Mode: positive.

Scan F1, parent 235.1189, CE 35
60.0451;62 C2H6NO+
70.0658;103 C4H8N+
110.0717;183 C5H8N3+
118.0865;198 C5H12NO2+
120.0811;115 C8H10N+
130.0652;60 C9H8N+
162.1025;51 C9H12N3+
166.0612;54 C7H8N3O2+
171.0765;340
235.1191;1000 precursor
What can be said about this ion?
Best ion formula, uncertain: C11H15N4O2+. Estimated probability 0.55. Observed at 5.6 min.

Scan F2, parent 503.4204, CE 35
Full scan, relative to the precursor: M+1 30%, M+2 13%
70.0658;164 C4H8N+
72.0814;64 C4H10N+
86.0970;99 C5H12N+
120.0810;1000 C8H10N+
121.0843;42
127.0867;41 C6H11N2O+
147.0764;46 C5H11N2O3+
166.0863;663 C9H12NO2+
187.1077;50 C8H15N2O3+
244.1292;97
Best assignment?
C31H55N2O3+; most likely C31H51NO3 as [M+NH4]+. No structure assigned. Estimated probability 0.90. Observed at 4.2 min.

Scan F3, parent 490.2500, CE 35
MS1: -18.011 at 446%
70.0658;1000 C4H8N+
72.0815;354 C4H10N+
86.0970;625 C5H12N+
120.0811;234 C8H10N+
155.0818;146 C7H11N2O2+
182.0453;231 C8H8NO4+
187.0715;153 C7H11N2O4+
187.1076;172 C8H15N2O3+
229.1547;356 C11H21N2O3+
263.1393;145 C14H19N2O3+
Identity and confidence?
Best ion formula, uncertain: C20H36N5O9+. Another ion of the same compound would help confirm this. Estimated probability 0.78. Observed at 4.4 min.

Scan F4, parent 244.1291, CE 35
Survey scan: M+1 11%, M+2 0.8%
70.0658;1000 C4H8N+
84.0450;33
101.0713;21
115.0869;30
130.0500;255 C5H8NO3+
147.0765;603 C5H11N2O3+
227.1027;104 C10H15N2O4+
244.1292;447 precursor
Best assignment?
Likely Pro-Gln, NC(=O)CCC(NC(=O)C1CCCN1)C(=O)O or a close isomer (C10H17N3O4, [M+H]+). Estimated probability 0.84. Observed at 6.1 min.
Structure candidates for C10H17N3O4 [M+H]+, most likely first: Pro-Gln, NC(=O)CCC(NC(=O)C1CCCN1)C(=O)O: 84%; none of these: 16%

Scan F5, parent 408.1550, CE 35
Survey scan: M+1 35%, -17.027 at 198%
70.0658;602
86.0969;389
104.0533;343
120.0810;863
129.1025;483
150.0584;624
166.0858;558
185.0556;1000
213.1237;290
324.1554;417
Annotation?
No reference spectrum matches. Formula: undetermined. Low-mass fragments fit 129.1025 C6H13N2O+, 120.0810 C8H10N+, 86.0969 C5H12N+, 70.0658 C4H8N+. Observed at 4.6 min.

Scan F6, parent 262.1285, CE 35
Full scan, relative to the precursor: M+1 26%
72.0815;190 C4H10N+
84.0450;113 C4H6NO+
86.0970;1000 C5H12N+
118.0865;128 C5H12NO2+
130.0863;111 C6H12NO2+
148.0604;220 C5H10NO4+
198.1125;220 C10H16NO3+
216.1231;621 C10H18NO4+
244.1180;481 C11H18NO5+
262.1287;310 precursor
What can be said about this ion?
Best ion formula, uncertain: C11H20NO6+. This spectrum alone may not be enough to confirm it. Estimated probability 0.78. Observed at 5.3 min.

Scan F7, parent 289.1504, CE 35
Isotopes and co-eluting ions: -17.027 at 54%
70.0658;655 C4H8N+
72.0815;1000 C4H10N+
86.0969;528 C5H12N+
125.0711;260 C6H9N2O+
127.0392;261 C6H7O3+
128.1072;281 C7H14NO+
129.1023;436 C6H13N2O+
133.0608;319 C4H9N2O3+
140.0708;349 C7H10NO2+
186.1238;280 C8H16N3O2+
Best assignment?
Best ion formula, uncertain: C11H21N4O5+. Estimated probability 0.58. Observed at 4.4 min.
Structure candidates for C11H20N4O5 [M+H]+, most likely first: Val-Gly-Asn, CC(C)C(N)C(=O)NCC(=O)NC(CC(N)=O)C(=O)O: 8%; Gly-Val-Asn, CC(C)C(NC(=O)CN)C(=O)NC(CC(N)=O)C(=O)O: 7%; none of these: 85%

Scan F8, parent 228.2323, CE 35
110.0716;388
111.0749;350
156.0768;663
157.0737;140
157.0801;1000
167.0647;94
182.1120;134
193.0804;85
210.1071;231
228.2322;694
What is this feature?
Composition C14H30NO+; not identified further. This scan alone may not settle the call. Much of the strong signal is not assigned to this ion. The spectrum may be mixed. Observed at 5.7 min.

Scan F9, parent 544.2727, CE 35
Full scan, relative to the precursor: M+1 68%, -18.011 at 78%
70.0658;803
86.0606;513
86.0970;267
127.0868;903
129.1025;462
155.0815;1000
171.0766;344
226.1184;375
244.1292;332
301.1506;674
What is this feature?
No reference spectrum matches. Formula: undetermined. Low-mass fragments fit 171.0766 C7H11N2O3+, 155.0815 C7H11N2O2+, 129.1025 C6H13N2O+, 127.0868 C6H11N2O+, 86.0970 C5H12N+, 86.0606 C4H8NO+. Observed at 5.5 min.

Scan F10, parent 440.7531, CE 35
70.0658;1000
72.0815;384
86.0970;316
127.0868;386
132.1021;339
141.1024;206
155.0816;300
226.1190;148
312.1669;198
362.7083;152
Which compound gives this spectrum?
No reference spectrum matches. Formula: undetermined. Mass differences fit C6H6 to 362.7083. Low-mass fragments fit 155.0816 C7H11N2O2+, 141.1024 C7H13N2O+, 132.1021 C6H14NO2+, 127.0868 C6H11N2O+, 86.0970 C5H12N+, 72.0815 C4H10N+. Observed at 6.0 min.

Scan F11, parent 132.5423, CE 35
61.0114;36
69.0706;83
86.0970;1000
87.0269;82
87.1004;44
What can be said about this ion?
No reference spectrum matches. Formula: undetermined. The spectrum may be mixed. Observed at 6.0 min.

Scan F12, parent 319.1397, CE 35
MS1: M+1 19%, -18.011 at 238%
70.0658;231 C4H8N+
72.0815;345 C4H10N+
86.0970;256 C5H12N+
110.0716;711 C5H8N3+
136.0758;175 C8H10NO+
156.0769;1000 C6H10N3O2+
159.0918;206 C10H11N2+
186.1238;431
188.0705;246 C11H10NO2+
201.1233;176
What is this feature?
[M+H]+ of C15H18N4O4; a weak lead is YH dipeptide, NC(Cc1ccc(O)cc1)C(=O)NC(Cc1cnc[nH]1)C(=O)O or something close to it. Estimated probability 0.50. Observed at 4.3 min.
Structure candidates for C15H18N4O4 [M+H]+, most likely first: YH dipeptide, NC(Cc1ccc(O)cc1)C(=O)NC(Cc1cnc[nH]1)C(=O)O: 26%; none of these: 74%

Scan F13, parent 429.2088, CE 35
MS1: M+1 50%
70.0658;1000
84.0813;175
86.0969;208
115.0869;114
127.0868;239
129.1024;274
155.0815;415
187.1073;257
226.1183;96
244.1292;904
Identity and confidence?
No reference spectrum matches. Formula: undetermined. Low-mass fragments fit 155.0815 C7H11N2O2+, 129.1024 C6H13N2O+, 127.0868 C6H11N2O+, 115.0869 C5H11N2O+, 86.0969 C5H12N+, 84.0813 C5H10N+, 70.0658 C4H8N+. Observed at 5.5 min.

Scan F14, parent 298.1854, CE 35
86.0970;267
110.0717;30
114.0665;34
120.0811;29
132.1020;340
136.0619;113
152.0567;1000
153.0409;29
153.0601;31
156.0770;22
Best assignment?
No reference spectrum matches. Formula: undetermined. Low-mass fragments fit 132.1020 C6H14NO2+, 86.0970 C5H12N+. Observed at 4.9 min.

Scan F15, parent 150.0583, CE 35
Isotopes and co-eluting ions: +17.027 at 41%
56.0503;602 C3H6N+
61.0114;269 C2H5S+
79.0548;274
102.0554;276 C4H8NO2+
103.0546;781
104.0533;1000 C4H10NS+
104.0578;183
107.0495;379
132.1020;326
133.0319;864 C5H9O2S+
Best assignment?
[M+H]+ of C5H11NO2S, probably Methionine, CSCCC(N)C(=O)O. Likely class: Carboxylic acids and derivatives. Estimated probability 0.83. Observed at 5.2 min.
Structure candidates for C5H11NO2S [M+H]+, most likely first: Methionine, CSCCC(N)C(=O)O: 83%; none of these: 17%

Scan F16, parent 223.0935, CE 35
56.0503;30
70.0659;47 C4H8N+
72.0815;27
84.0814;37
87.0446;28
104.0532;33
112.0509;1000 C4H6N3O+
149.0235;27
159.0766;87
179.1181;39
What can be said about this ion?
Tentatively Cytosine, N=c1ccnc(O)[nH]1 (C4H5N3O, [2M+H]+). Another ion of the same compound would help confirm this. Estimated probability 0.65. Observed at 6.1 min.

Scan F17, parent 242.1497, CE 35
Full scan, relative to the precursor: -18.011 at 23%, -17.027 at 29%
84.0450;447 C4H6NO+
86.0970;937 C5H12N+
129.0660;214 C5H9N2O2+
132.1021;165 C6H14NO2+
141.0659;96 C6H9N2O2+
166.0977;96 C8H12N3O+
196.1081;862 C9H14N3O2+
197.1285;1000 C10H17N2O2+
212.1031;435 C9H14N3O3+
225.1235;569 C11H17N2O3+
Identity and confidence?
[M+H]+ of C11H19N3O3; a weak lead is CC(C)CC1NC(=O)C(CCC(N)=O)NC1=O or something close to it. Estimated probability 0.58. Observed at 4.2 min.
Structure candidates for C11H19N3O3 [M+H]+, most likely first: CC(C)CC1NC(=O)C(CCC(N)=O)NC1=O: 58%; 3-(5-butan-2-yl-3,6-dioxopiperazin-2-yl)propanamide, CCC(C)C1NC(=O)C(CCC(N)=O)NC1=O (in silico): 3%; none of these: 39%

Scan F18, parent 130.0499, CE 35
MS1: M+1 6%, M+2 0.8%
84.0450;1000 C4H6NO+
130.0500;220 precursor
Identity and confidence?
C5H8NO3+; most likely C5H7NO3 as [M+H]+. No structure assigned. Estimated probability 0.76. Observed at 4.4 min.
Structure candidates for C5H7NO3 [M+H]+, most likely first: Pyroglutamic acid, O=C1CCC(C(=O)O)N1: 17%; none of these: 83%

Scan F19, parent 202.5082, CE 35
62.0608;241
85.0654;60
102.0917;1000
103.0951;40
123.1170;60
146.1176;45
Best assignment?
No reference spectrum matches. Formula: undetermined. The spectrum may be mixed. Observed at 4.8 min.

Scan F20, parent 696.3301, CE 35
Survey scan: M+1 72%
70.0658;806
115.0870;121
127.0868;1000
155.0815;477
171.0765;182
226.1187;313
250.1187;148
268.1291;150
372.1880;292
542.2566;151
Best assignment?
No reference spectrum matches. Formula: undetermined. Low-mass fragments fit 171.0765 C7H11N2O3+, 155.0815 C7H11N2O2+, 127.0868 C6H11N2O+, 115.0870 C5H11N2O+, 70.0658 C4H8N+. Observed at 6.1 min.

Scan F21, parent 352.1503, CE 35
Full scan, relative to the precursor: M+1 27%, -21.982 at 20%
110.0716;63 C5H8N3+
114.0665;153 C4H8N3O+
120.0810;1000 C8H10N+
136.0620;62
159.0767;66 C6H11N2O3+
166.0863;546 C9H12NO2+
202.0726;92
202.0843;110
205.0976;53 C11H13N2O2+
304.8753;194
What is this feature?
Best ion formula, uncertain: C16H22N3O6+. This scan alone may not settle the call. Estimated probability 0.78. Observed at 4.7 min.
Structure candidates for C16H21N3O6 [M+H]+, most likely first: Glu-Gly-Phe, NC(CCC(=O)O)C(=O)NCC(=O)NC(Cc1ccccc1)C(=O)O: 12%; Ala-Asp-Phe, CC(N)C(=O)NC(CC(=O)O)C(=O)NC(Cc1ccccc1)C(=O)O: 6%; Asp-Ala-Phe, CC(NC(=O)C(N)CC(=O)O)C(=O)NC(Cc1ccccc1)C(=O)O: 4%; Gly-Glu-Phe, NCC(=O)NC(CCC(=O)O)C(=O)NC(Cc1ccccc1)C(=O)O: 3%; none of these: 75%

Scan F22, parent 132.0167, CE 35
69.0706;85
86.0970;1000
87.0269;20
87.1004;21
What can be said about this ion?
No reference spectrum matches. Formula: undetermined. The spectrum may be mixed. Observed at 6.0 min.

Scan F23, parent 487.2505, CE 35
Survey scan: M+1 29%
70.0658;984 C4H8N+
127.0867;875 C6H11N2O+
141.1022;166 C7H13N2O+
155.0815;1000 C7H11N2O2+
169.0973;215 C8H13N2O2+
187.1078;363 C8H15N2O3+
226.1186;316 C10H16N3O3+
227.1029;95 C10H15N2O4+
244.1292;975 C10H18N3O4+
358.1715;131
What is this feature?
Best ion formula, uncertain: C20H35N6O8+. Estimated probability 0.74. Observed at 5.4 min.

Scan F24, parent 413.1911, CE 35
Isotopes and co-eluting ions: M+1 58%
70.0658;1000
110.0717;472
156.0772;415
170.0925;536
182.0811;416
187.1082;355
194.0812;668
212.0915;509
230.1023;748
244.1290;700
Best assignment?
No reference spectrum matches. Formula: undetermined. Low-mass fragments fit 170.0925 C7H12N3O2+, 156.0772 C6H10N3O2+, 110.0717 C5H8N3+, 70.0658 C4H8N+. Observed at 4.4 min.

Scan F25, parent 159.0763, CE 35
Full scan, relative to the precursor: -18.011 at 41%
60.0453;151 C2H6NO+
70.0658;991 C4H8N+
113.0713;911 C5H9N2O+
114.0552;251 C5H8NO2+
115.0869;1000 C5H11N2O+
116.0710;218 C5H10NO2+
116.0902;103
131.0819;263 C5H11N2O2+
141.0660;198 C6H9N2O2+
159.0765;386 precursor
Which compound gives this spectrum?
C6H11N2O3+; most likely C6H10N2O3 as [M+H]+. No structure assigned. Likely class: Carboxylic acids and derivatives. Estimated probability 0.83. Observed at 4.6 min.
Structure candidates for C6H10N2O3 [M+H]+, most likely first: 3-amino-2-oxopiperidine-1-carboxylic acid, NC1CCCN(C(=O)O)C1=O: 9%; 2-oxo-1,3-diazepane-4-carboxylic acid, O=C1NCCCC(C(=O)O)N1: 5%; none of these: 86%

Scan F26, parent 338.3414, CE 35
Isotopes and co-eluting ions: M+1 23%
57.0707;657 C4H9+
69.0706;851 C5H9+
81.0705;484 C6H9+
83.0861;994 C6H11+
95.0860;691 C7H11+
97.1016;1000 C7H13+
135.1169;488 C10H15+
303.3045;522 C22H39+
321.3151;596 C22H41O+
338.3415;928 precursor
Identity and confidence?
C22H44NO+; most likely C22H43NO as [M+H]+. No structure assigned. Estimated probability 0.96. Observed at 4.6 min.

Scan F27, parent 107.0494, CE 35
65.0890;27
79.0548;1000 C6H7+
95.0496;63
107.0494;95 precursor
What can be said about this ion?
Best ion formula, uncertain: C7H7O+. Estimated probability 0.63. Observed at 5.0 min.

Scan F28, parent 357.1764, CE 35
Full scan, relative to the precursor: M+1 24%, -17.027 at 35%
70.0658;1000 C4H8N+
86.0970;134 C5H12N+
114.0665;130 C4H8N3O+
127.0867;519 C6H11N2O+
132.0657;172 C5H10NO3+
155.0814;300 C7H11N2O2+
187.1079;133 C8H15N2O3+
204.2444;86
229.1183;739 C10H17N2O4+
244.1294;83 C10H18N3O4+
What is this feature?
Best ion formula, uncertain: C15H25N4O6+. Estimated probability 0.63. Observed at 5.4 min.

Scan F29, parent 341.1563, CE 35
70.0658;52 C4H8N+
110.0716;1000 C5H8N3+
122.0714;65 C6H8N3+
167.0928;190
178.0612;75 C8H8N3O2+
195.0877;413 C8H11N4O2+
226.1548;90 C11H20N3O2+
234.0982;54 C10H12N5O2+
306.1192;49
341.1555;95 precursor
Identity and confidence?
C13H21N6O5+; most likely C13H20N6O5 as [M+H]+. No structure assigned. Estimated probability 0.90. Observed at 5.7 min.
Structure candidates for C13H20N6O5 [M+H]+, most likely first: CC(NC(=O)CNC(=O)C(N)Cc1cnc[nH]1)C(=O)NCC(=O)O (in silico): 20%; none of these: 80%

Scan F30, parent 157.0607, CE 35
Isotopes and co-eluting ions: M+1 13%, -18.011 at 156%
70.0658;30
83.0609;48 C4H7N2+
88.0399;123 C3H6NO2+
110.0716;146
111.0556;1000 C5H7N2O+
112.0759;49
128.0818;24
157.0608;498 precursor
Best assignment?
[M+H]+ of C6H8N2O3, probably O=C(O)C(O)Cc1c[nH]cn1. Estimated probability 0.74. Observed at 5.4 min.
Structure candidates for C6H8N2O3 [M+H]+, most likely first: O=C(O)C(O)Cc1c[nH]cn1: 74%; none of these: 26%

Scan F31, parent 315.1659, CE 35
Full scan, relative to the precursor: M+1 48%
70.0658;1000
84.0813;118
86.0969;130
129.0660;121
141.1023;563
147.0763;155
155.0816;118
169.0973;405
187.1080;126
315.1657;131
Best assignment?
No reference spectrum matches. Formula: undetermined. Low-mass fragments fit 169.0973 C8H13N2O2+, 155.0816 C7H11N2O2+, 147.0763 C5H11N2O3+, 141.1023 C7H13N2O+, 129.0660 C5H9N2O2+, 86.0969 C5H12N+, 84.0813 C5H10N+, 70.0658 C4H8N+. Observed at 4.9 min.

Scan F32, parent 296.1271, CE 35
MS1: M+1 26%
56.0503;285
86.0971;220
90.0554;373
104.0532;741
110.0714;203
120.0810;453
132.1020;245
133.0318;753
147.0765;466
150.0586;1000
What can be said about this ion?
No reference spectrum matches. Tentative formulas, best first: C10H22N3O5S+ (score 0.70, explains 72%). Top candidate: [M+H]+ of C10H21N3O5S. Assuming C10H22N3O5S+: fragments: 150.0586 C5H12NO2S+, 147.0765 C5H11N2O3+, 133.0318 C5H9O2S+, 132.1020 C6H14NO2+, 120.0810 C8H10N+, 110.0714 C5H8N3+, 104.0532 C4H10NS+, 90.0554 C3H8NO2+, 86.0971 C5H12N+, 56.0503 C3H6N+. Observed at 6.0 min.

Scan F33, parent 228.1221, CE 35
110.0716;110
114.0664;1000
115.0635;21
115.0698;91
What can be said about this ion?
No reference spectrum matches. Formula: undetermined. Low-mass fragments fit 110.0716 C5H8N3+. The spectrum may be mixed. Observed at 4.8 min.

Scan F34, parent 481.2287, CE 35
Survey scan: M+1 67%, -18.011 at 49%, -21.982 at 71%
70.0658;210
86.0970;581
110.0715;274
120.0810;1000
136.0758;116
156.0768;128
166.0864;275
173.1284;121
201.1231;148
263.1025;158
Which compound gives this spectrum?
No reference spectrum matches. Formula: undetermined. Low-mass fragments fit 156.0768 C6H10N3O2+, 136.0758 C8H10NO+, 120.0810 C8H10N+, 110.0715 C5H8N3+, 86.0970 C5H12N+, 70.0658 C4H8N+. Observed at 4.2 min.

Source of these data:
Organism: Bacteroides thetaiotaomicron
Mass spectrometer: Thermo Q-Exactive HF
Preparation in this study: Microbial cells quenched; polyamines Fmoc-derivatized and run on C18 LC-HRMS (positive); polar extracts (MTBE/water) run on ZIC-pHILIC, Q-Exactive HF, 24 h 13C-inulin incubation.
Time: 24 h
Treatment: 13C-labelled inulin tracer
Strain: ATCC 29148
Method: HILIC-HRMS
Material: microbial cells
Study: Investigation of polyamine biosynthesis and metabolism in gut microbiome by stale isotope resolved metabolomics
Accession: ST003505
